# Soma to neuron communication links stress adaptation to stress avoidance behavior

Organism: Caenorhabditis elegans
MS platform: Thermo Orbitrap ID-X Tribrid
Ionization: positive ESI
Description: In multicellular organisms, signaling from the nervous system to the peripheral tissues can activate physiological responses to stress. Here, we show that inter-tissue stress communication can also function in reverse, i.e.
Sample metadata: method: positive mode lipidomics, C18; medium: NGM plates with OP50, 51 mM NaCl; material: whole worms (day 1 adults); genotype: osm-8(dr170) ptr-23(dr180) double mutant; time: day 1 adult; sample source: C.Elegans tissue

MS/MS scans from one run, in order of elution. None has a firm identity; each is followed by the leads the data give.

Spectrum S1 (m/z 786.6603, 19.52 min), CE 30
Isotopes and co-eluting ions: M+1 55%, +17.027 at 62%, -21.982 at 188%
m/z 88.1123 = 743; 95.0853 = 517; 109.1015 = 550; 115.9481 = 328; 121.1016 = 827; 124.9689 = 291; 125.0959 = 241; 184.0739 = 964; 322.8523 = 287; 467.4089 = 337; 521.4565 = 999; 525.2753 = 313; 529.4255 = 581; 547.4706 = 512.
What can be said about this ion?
Low-mass fragments fit 125.0959 C8H13O+, 95.0853 C7H11+, 88.1123 C5H14N+. No formula scored well. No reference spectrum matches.

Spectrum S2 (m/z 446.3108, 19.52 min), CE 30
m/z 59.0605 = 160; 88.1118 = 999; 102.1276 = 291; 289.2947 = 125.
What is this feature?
Best ion formula, uncertain: C23H44NO7+. This scan alone may not settle the call. (p = 0.72) The spectrum may be mixed.

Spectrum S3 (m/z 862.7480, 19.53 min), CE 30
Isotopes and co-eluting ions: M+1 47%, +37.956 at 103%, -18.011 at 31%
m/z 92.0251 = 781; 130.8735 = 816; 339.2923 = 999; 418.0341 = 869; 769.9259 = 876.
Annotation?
Best ion formula, uncertain: C53H100NO7+. This scan alone may not settle the call.

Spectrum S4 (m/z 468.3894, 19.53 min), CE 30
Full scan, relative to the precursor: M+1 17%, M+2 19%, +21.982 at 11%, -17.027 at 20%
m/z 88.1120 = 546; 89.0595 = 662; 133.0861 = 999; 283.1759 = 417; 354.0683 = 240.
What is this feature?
Best ion formula, uncertain: C24H54NO7+. (p = 0.72)

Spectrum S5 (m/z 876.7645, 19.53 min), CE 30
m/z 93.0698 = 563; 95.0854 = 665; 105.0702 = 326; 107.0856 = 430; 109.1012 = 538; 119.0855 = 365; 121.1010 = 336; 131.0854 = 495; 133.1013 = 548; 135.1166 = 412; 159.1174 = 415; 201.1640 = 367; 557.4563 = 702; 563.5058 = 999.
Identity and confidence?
Ion formula C54H102NO7+; adduct and structure open. Class: Glycerolipids. (p = 0.98) The spectrum may be mixed.

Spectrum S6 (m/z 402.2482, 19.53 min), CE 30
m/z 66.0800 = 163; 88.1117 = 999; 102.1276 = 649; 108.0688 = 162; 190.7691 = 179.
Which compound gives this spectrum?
Best ion formula, uncertain: C20H36NO7+. This ion alone may not settle the call. (p = 0.72) The spectrum may be mixed.

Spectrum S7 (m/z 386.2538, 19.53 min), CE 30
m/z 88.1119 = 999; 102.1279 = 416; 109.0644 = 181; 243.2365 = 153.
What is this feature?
Best ion formula, uncertain: C20H36NO6+. This scan alone may not settle the call. (p = 0.82) The spectrum may be mixed.

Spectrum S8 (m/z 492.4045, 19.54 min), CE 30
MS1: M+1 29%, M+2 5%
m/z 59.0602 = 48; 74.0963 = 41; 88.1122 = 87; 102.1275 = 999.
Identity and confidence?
Best ion formula, uncertain: C30H54NO4+. (p = 0.65)

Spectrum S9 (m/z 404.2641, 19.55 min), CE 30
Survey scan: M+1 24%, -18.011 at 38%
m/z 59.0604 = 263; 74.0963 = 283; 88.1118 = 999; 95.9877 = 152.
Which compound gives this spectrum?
Best ion formula, uncertain: C20H38NO7+. This scan alone may not settle the call. (p = 0.83)

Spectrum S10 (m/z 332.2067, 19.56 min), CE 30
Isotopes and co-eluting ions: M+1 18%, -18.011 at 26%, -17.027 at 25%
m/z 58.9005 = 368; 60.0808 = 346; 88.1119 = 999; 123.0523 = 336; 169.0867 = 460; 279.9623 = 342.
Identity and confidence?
Best ion formula, uncertain: C16H30NO6+. This scan alone may not settle the call. (p = 0.85)

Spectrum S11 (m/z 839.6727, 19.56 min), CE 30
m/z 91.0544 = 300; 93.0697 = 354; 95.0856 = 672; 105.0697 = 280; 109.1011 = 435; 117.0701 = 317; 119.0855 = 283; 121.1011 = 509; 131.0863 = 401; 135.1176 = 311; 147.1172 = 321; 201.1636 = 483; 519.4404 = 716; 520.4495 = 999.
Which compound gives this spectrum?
Low-mass fragments fit 121.1011 C9H13+, 117.0701 C9H9+, 109.1011 C8H13+, 95.0856 C7H11+, 93.0697 C7H9+. No formula scored well. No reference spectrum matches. The spectrum may be mixed.

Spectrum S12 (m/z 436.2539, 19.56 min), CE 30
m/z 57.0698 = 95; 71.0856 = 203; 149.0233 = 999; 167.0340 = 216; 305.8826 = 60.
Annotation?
Low-mass fragments fit 71.0856 C5H11+, 57.0698 C4H9+. No formula scored well. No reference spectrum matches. The spectrum may be mixed.

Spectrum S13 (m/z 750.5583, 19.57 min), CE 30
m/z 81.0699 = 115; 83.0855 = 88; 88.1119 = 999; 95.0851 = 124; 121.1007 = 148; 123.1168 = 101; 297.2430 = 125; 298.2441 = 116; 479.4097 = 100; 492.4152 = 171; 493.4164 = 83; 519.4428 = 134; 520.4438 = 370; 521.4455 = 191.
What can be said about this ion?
Low-mass fragments fit 123.1168 C9H15+, 121.1007 C9H13+, 95.0851 C7H11+, 88.1119 C5H14N+, 81.0699 C6H9+. No formula scored well. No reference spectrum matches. The spectrum may be mixed.

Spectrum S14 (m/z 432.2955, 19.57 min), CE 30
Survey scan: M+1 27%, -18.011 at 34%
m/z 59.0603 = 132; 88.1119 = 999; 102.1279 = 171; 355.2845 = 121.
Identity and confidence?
Best ion formula, uncertain: C22H42NO7+. (p = 0.69).
Chance of each structure for C22H38O7 [M+NH4]+: 30% Ascorbyl palmitate, CCCCCCCCCCCCCCCC(=O)OCC(O)C1OC(=O)C(O)=C1O | 70% something else

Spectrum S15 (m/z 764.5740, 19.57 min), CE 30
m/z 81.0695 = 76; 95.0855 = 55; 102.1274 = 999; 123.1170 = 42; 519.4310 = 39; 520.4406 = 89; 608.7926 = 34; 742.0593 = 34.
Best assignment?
Low-mass fragments fit 102.1274 C6H16N+, 95.0855 C7H11+, 81.0695 C6H9+. No formula scored well. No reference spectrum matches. The spectrum may be mixed.

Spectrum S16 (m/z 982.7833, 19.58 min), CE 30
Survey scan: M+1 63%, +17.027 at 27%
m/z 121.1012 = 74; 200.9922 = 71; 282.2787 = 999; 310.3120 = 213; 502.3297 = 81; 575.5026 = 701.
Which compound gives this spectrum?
Ion C57H109NO9P+, likely [M+H]+ of C57H108NO9P; structure open. (p = 0.70)

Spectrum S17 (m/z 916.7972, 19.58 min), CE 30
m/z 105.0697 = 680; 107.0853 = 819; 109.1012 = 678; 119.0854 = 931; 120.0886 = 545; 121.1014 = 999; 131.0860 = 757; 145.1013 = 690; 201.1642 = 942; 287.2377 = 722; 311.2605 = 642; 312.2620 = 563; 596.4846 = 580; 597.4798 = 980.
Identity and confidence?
Best ion formula, uncertain: C57H106NO7+. Class: Glycerolipids. This scan alone may not settle the call. (p = 0.74) The spectrum may be mixed.

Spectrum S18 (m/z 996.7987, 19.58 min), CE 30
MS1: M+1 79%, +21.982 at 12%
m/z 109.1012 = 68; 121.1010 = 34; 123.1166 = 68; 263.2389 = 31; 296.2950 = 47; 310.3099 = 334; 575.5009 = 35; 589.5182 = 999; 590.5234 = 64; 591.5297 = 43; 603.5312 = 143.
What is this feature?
[M+H]+ of C58H110NO9P; a weak lead is CCCCCC=CCC=CCCCCCCCC(=O)OC(COC(=O)CCCCCCCCCCCCCCCC)COP(=O)(O)OCCNC(=O)CCCCCCCCCCCCCCCCC or something close to it. Class: Glycerophospholipids. (p = 0.53).
Chance of each structure for C58H110NO9P [M+H]+: 19% CCCCCC=CCC=CCCCCCCCC(=O)OC(COC(=O)CCCCCCCCCCCCCCCC)COP(=O)(O)OCCNC(=O)CCCCCCCCCCCCCCCCC | 13% CCCCCC=CCC=CCCCCCCCC(=O)OCC(COP(=O)(O)OCCNC(=O)CCCCCCCCCCCCCCCCC)OC(=O)CCCCCCCCCCCCCCCC | 68% something else

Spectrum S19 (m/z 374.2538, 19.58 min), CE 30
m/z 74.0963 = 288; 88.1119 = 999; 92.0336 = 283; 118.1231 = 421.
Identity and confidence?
Best ion formula, uncertain: C19H36NO6+. This scan alone may not settle the call. (p = 0.89) The spectrum may be mixed.

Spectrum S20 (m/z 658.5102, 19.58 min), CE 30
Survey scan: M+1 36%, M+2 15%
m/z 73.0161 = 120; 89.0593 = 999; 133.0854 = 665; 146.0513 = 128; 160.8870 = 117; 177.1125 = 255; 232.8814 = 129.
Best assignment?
Ion C33H72NO11+, likely [M+NH4]+ of C33H68O11; structure open. Class: Organooxygen compounds. (p = 0.76).
Chance of each structure for C33H68O11 [M+NH4]+: 23% C13-Alcohol-10-ethoxylate, CCCCCCCCCCCCCOCCOCCOCCOCCOCCOCCOCCOCCOCCOCCO | 20% CCCCCCCCCCCC(C)OCCOCCOCCOCCOCCOCCOCCOCCOCCOCCO | 5% CC(C)CCCCCCCCCCOCCOCCOCCOCCOCCOCCOCCOCCOCCOCCO | 52% something else

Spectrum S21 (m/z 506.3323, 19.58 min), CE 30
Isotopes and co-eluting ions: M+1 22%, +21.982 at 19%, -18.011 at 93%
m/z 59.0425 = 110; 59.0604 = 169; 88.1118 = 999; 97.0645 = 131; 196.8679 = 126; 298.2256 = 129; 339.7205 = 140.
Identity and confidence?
Low-mass fragments fit 97.0645 C6H9O+, 88.1118 C5H14N+, 59.0604 C2H7N2+. No formula scored well. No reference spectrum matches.

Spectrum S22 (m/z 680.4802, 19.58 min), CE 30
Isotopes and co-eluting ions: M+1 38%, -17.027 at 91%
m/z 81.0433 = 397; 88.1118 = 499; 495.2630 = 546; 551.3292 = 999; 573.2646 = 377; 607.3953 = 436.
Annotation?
Best ion formula, uncertain: C42H67NO4P+.

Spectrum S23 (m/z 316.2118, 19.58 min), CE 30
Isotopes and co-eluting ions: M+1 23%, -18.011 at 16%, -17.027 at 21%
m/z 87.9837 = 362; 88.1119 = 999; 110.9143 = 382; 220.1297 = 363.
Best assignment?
Best ion formula, uncertain: C16H30NO5+. This scan alone may not settle the call. (p = 0.82).
Chance of each structure for C16H26O5 [M+NH4]+: 27% Artemether, COC1OC2OC3(C)CCC4C(C)CCC(C1C)C24OO3 | 73% something else

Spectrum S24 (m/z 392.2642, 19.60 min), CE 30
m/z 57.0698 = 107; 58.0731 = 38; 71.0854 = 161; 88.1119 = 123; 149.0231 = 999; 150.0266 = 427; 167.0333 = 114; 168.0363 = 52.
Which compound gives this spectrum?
Best ion formula, uncertain: C19H38NO7+. This ion alone may not settle the call. (p = 0.81) The spectrum may be mixed.

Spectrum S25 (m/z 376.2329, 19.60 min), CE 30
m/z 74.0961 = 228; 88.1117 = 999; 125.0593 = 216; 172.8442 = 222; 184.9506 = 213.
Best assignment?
Best ion formula, uncertain: C18H34NO7+. This scan alone may not settle the call. (p = 0.84) The spectrum may be mixed.

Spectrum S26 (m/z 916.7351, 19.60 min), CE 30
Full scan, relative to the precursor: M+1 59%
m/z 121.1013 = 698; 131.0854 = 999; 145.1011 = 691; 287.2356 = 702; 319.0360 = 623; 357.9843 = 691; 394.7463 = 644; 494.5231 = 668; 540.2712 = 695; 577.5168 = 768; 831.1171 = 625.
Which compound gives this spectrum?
Best ion formula, uncertain: C59H98NO6+. This scan alone may not settle the call.

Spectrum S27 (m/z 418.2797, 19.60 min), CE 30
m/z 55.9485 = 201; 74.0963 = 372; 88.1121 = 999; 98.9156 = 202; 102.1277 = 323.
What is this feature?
Best ion formula, uncertain: C21H40NO7+. This scan alone may not settle the call. (p = 0.83) The spectrum may be mixed.

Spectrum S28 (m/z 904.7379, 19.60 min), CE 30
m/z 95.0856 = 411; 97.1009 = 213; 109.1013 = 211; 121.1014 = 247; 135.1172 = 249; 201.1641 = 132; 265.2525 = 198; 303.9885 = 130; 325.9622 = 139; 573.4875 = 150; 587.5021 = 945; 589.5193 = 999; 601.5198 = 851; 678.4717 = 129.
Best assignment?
Best ion formula, uncertain: C58H98NO6+. This scan alone may not settle the call. (p = 0.74) The spectrum may be mixed.

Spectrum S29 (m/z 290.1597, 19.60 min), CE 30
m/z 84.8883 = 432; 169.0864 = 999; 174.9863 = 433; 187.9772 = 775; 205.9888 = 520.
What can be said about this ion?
Best ion formula, uncertain: C13H24NO6+. This scan alone may not settle the call. Some main peaks are unassigned, so the spectrum may be mixed. The spectrum may be mixed.
